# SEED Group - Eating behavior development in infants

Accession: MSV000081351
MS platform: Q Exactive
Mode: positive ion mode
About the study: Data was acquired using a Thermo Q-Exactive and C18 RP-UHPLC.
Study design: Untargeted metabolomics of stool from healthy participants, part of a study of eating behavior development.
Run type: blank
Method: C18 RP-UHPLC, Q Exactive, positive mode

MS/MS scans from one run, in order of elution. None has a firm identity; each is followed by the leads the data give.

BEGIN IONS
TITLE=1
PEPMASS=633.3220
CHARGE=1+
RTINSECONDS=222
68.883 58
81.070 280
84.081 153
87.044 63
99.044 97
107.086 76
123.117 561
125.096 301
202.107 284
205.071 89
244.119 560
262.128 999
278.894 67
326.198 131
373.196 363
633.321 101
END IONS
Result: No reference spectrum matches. Formula candidates: C29H49N2O13+ (93% of fragment height). Fragments with one fitting formula: 125.096 C8H13O+, 123.117 C9H15+, 107.086 C8H11+, 87.044 C4H7O2+, 84.081 C5H10N+, 81.070 C6H9+.

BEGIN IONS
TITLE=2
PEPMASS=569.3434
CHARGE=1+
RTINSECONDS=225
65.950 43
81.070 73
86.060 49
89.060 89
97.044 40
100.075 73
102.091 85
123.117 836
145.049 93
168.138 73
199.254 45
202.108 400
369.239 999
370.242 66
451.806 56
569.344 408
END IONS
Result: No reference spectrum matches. Formula candidates: C29H49N2O9+ (85% of fragment height). If C29H49N2O9+: fragment formulas: 369.239 C19H33N2O5+, 202.108 C9H16NO4+, 168.138 C10H18NO+, 145.049 C6H9O4+, 123.117 C9H15+, 102.091 C5H12NO+, 100.075 C5H10NO+, 89.060 C4H9O2+, 86.060 C4H8NO+, 81.070 C6H9+.

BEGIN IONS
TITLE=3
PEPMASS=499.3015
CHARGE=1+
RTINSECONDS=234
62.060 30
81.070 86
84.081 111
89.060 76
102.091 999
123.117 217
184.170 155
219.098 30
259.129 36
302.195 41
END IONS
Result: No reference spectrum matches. Formula candidates: C25H43N2O8+ (90% of fragment height). Fragments with one fitting formula: 123.117 C9H15+, 102.091 C5H12NO+, 89.060 C4H9O2+, 84.081 C5H10N+, 81.070 C6H9+.

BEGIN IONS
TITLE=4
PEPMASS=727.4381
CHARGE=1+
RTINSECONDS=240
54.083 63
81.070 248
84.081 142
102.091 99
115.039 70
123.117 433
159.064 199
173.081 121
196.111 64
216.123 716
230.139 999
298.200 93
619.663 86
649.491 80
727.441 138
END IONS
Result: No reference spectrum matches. No formula scored well. Fragments with one fitting formula: 123.117 C9H15+, 115.039 C5H7O3+, 102.091 C5H12NO+, 84.081 C5H10N+, 81.070 C6H9+.

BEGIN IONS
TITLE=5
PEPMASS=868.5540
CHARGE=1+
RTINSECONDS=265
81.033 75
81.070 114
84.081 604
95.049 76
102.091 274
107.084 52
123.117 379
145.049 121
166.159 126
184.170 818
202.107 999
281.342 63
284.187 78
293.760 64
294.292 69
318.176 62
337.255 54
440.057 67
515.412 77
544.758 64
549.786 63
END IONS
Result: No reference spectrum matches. No formula scored well. Fragments with one fitting formula: 166.159 C11H20N+, 123.117 C9H15+, 102.091 C5H12NO+, 95.049 C6H7O+, 84.081 C5H10N+, 81.070 C6H9+, 81.033 C5H5O+.

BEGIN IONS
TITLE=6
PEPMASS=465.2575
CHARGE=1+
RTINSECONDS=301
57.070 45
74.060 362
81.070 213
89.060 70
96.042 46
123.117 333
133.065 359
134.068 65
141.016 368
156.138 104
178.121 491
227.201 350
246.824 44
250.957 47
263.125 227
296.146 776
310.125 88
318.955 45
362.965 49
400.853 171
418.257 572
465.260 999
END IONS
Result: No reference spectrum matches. No formula scored well. Fragments with one fitting formula: 156.138 C9H18NO+, 123.117 C9H15+, 89.060 C4H9O2+, 81.070 C6H9+, 74.060 C3H8NO+, 57.070 C4H9+.

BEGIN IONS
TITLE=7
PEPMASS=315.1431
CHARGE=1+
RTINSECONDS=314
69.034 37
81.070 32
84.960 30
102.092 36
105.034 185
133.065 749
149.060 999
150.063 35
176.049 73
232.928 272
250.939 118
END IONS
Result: Ion formula probably C15H23O7+. Another ion of the same compound would help confirm this. (p = 0.64).
Assigned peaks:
- 149.060 = C9H9O2+ loss of C6H14O5
- 133.065 = C9H9O+ loss of C6H14O6
- 105.034 = C7H5O+

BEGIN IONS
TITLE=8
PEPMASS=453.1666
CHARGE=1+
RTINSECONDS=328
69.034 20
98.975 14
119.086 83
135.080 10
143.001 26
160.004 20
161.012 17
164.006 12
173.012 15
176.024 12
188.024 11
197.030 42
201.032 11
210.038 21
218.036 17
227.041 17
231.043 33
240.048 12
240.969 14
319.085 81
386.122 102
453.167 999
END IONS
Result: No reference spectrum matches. No formula scored well. Fragments with one fitting formula: 119.086 C9H11+, 69.034 C4H5O+.

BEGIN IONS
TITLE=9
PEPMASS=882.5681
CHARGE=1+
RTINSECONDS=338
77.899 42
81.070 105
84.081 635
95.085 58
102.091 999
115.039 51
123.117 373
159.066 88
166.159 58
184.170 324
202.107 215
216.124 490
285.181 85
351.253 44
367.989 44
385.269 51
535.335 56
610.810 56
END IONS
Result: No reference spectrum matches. No formula scored well. Fragments with one fitting formula: 166.159 C11H20N+, 123.117 C9H15+, 115.039 C5H7O3+, 102.091 C5H12NO+, 95.085 C7H11+, 84.081 C5H10N+, 81.070 C6H9+.

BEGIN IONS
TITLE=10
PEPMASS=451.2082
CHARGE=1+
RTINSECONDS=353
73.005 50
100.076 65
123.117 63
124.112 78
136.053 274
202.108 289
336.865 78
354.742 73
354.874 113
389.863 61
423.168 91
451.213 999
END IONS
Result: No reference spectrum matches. No formula scored well. Fragments with one fitting formula: 124.112 C8H14N+, 123.117 C9H15+, 100.076 C5H10NO+.

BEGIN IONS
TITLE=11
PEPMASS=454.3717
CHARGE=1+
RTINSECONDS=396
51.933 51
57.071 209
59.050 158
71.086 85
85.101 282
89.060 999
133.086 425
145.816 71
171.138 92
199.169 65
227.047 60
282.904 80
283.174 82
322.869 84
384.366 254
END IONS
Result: [M+NH4]+ of C23H48O7; a weak lead is CCCCCCCCCCCOCCOCCOCCOCCOCCOCCO or something close to it. Likely class: Organooxygen compounds. (p = 0.63).
Assigned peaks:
- 283.174 = C12H27O7+ loss of C11H25N
- 199.169 = C12H23O2+
- 171.138 = C10H19O2+
- 133.086 = C6H13O3+
- 89.060 = C4H9O2+
- 85.101 = C6H13+
- 71.086 = C5H11+
- 59.050 = C3H7O+
- 57.071 = C4H9+
Ranked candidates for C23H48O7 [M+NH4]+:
- CCCCCCCCCCCOCCOCCOCCOCCOCCOCCO: 0.63
- other: 0.37

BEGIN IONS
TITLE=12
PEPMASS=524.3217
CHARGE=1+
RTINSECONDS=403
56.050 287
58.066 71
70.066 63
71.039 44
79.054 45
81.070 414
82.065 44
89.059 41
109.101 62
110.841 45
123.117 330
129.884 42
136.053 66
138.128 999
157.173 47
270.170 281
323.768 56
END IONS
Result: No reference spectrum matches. Formula candidates: C28H46NO8+ (78% of fragment height). If C28H46NO8+: main product ions: 270.170 C14H24NO4+, 138.128 C9H16N+, 123.117 C9H15+, 109.101 C8H13+, 82.065 C5H8N+, 81.070 C6H9+, 79.054 C6H7+, 70.066 C4H8N+, 58.066 C3H8N+, 56.050 C3H6N+.

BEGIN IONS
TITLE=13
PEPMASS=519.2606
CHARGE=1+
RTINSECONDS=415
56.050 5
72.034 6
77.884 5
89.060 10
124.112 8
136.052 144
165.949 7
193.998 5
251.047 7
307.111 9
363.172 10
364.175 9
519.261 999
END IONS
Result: [M+Na]+ of C24H40N4O5S; best candidate, uncertain: Cc1c(C)c(S(=O)(=O)NC(N)=NCCCC(N)C(=O)OC(C)(C)C)c(C)c2c1OC(C)(C)CC2. Another ion of the same compound would help confirm this. (p = 0.51).
Assigned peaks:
- 519.261 = C24H40N4NaO5S+ (precursor)
- 307.111 = C15H19N2O3S+
- 136.052 = C8H8O2+•
- 124.112 = C8H14N+
